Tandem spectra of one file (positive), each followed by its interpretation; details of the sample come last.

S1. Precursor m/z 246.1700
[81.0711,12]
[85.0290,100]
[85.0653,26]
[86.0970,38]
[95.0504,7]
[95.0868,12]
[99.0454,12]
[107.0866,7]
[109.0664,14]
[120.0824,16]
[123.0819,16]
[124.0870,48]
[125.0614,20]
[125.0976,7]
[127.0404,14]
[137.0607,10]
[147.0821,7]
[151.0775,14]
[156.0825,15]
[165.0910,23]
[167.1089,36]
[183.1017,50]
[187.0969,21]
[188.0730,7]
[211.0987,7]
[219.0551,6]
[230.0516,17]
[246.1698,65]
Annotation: Tentative composition C12H24NO4+. (p = 0.90). Retention 77 s.
Peak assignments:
85.0290 = C4H5O2+
85.0653 = C5H9O+
86.0970 = C5H12N+
165.0910 = C10H13O2+ (loss of C2H11NO2)
183.1017 = C10H15O3+ (loss of C2H9NO)
187.0969 = C9H15O4+ (loss of C3H9N)
246.1698 = C12H24NO4+ (precursor)

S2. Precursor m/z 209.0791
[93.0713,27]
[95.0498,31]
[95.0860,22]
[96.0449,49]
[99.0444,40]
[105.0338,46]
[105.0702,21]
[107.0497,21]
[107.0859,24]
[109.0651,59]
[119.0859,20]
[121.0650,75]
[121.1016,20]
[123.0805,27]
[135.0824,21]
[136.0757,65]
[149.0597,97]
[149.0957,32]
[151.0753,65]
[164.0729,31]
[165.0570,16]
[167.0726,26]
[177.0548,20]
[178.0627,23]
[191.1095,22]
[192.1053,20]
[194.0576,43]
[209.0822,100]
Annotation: Tentative composition C11H13O4+. (p = 0.85). Retention 75 s.
Peak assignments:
95.0498 = C6H7O+
95.0860 = C7H11+
99.0444 = C5H7O2+
105.0338 = C7H5O+
105.0702 = C8H9+
107.0497 = C7H7O+
107.0859 = C8H11+
109.0651 = C7H9O+
119.0859 = C9H11+ (loss of C2H2O4)
121.0650 = C8H9O+ (loss of C3H4O3)
121.1016 = C9H13+ (loss of C2O4)
149.0597 = C9H9O2+ (loss of C2H4O2)
151.0753 = C9H11O2+ (loss of C2H2O2)
177.0548 = C10H9O3+ (loss of CH4O)
178.0627 = C10H10O3+•
194.0576 = C10H10O4+•
209.0822 = C11H13O4+ (precursor)

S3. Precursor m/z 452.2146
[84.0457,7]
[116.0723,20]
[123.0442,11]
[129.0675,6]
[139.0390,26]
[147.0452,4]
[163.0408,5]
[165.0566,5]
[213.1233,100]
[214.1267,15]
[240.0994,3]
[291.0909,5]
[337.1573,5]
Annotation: C20H30N5O7+; most likely C20H29N5O7 as [M+H]+. No structure assigned. This scan alone may not settle the call. (p = 0.83). Retention 75 s.
Structure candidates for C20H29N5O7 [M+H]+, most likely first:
NC(=O)CCC(NC(=O)C1CCC(=O)N1)C(=O)N1CCCC1C(=O)N1CCCC1C(=O)O (in silico) 18%
other 82%
Peak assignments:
123.0442 = C7H7O2+
139.0390 = C7H7O3+
213.1233 = C10H17N2O3+

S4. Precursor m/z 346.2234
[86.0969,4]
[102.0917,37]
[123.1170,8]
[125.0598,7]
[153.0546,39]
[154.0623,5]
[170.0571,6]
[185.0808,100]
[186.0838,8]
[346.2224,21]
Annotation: C17H32NO6+; most likely C17H31NO6 as [M+H]+. No structure assigned. This scan alone may not settle the call. (p = 0.89). Retention 76 s.
Structure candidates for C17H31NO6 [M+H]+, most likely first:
CC1(C)CC(OC(=O)CCC(=O)OCCO)CC(C)(C)N1CCO (in silico) 13%
CC1(C)CC(OCCOC(=O)CCC(=O)O)CC(C)(C)N1CCO (in silico) 4%
other 83%
Peak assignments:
102.0917 = C5H12NO+
123.1170 = C9H15+
125.0598 = C7H9O2+
153.0546 = C8H9O3+
185.0808 = C9H13O4+
346.2224 = C17H32NO6+ (precursor)

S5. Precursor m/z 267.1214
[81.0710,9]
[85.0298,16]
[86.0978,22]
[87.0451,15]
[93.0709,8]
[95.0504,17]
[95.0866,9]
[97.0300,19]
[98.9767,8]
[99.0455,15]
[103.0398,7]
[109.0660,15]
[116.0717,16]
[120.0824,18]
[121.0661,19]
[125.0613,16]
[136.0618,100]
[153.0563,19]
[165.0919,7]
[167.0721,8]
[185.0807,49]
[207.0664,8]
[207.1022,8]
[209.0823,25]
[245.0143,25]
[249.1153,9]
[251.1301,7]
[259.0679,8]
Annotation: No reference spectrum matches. Formula: undetermined. By mass alone: 136.0618 C5H6N5+, 103.0398 C4H7O3+. Retention 74 s.

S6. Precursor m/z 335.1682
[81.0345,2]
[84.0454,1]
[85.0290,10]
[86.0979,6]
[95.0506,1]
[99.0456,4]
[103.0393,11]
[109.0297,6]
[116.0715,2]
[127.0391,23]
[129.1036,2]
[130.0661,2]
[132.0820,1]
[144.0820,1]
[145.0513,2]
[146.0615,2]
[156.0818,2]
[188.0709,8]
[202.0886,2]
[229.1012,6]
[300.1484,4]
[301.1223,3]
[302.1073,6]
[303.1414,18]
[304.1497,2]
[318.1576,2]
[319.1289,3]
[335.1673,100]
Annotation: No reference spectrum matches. Formula: undetermined. Precursor loses CH4O to 303.1414. By mass alone: 127.0391 C6H7O3+, 116.0715 C5H10NO2+, 103.0393 C4H7O3+, 85.0290 C4H5O2+. Retention 75 s.

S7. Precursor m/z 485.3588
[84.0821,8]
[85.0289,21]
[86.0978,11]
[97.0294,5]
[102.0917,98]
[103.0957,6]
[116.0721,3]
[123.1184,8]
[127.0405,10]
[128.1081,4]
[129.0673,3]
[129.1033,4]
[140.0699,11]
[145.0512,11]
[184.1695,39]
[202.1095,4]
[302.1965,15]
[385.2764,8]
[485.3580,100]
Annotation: C26H49N2O6+; most likely C26H48N2O6 as [M+H]+. No structure assigned. This scan alone may not settle the call. (p = 0.72). Retention 74 s.
Structure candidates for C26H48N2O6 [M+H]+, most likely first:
CC1(C)CC(OC(=O)CCC(=O)OC2CC(C)(C)N(CCO)C(C)(C)C2)CC(C)(C)N1CCO 18%
other 82%
Peak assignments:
85.0289 = C4H5O2+
97.0294 = C5H5O2+
102.0917 = C5H12NO+
140.0699 = C7H10NO2+
184.1695 = C11H22NO+
302.1965 = C15H28NO5+
485.3580 = C26H49N2O6+ (precursor)

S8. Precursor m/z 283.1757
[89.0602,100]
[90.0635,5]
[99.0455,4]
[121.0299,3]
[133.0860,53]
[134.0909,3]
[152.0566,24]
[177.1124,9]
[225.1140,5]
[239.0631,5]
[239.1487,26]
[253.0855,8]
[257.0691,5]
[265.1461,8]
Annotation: [M+H]+ of C12H26O7, probably Hexaethylene glycol, OCCOCCOCCOCCOCCOCCO. This scan alone may not settle the call. (p = 0.79). Retention 74 s.
Structure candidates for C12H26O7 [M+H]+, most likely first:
Hexaethylene glycol, OCCOCCOCCOCCOCCOCCO 79%
other 21%
Peak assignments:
89.0602 = C4H9O2+ from *CCOCCO
133.0860 = C6H13O3+ from *CCOCCOCCO
177.1124 = C8H17O4+ from *CCOCCOCCOCCO
239.1487 = C10H23O6+ (loss of C2H4O)

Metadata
Source given for the study: environmental samples
MS platform: Q-Exactive
Preparation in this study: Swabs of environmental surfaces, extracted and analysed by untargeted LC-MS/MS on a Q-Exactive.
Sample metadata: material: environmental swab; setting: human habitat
Dataset: MS Human Habitat Group 2
Tags: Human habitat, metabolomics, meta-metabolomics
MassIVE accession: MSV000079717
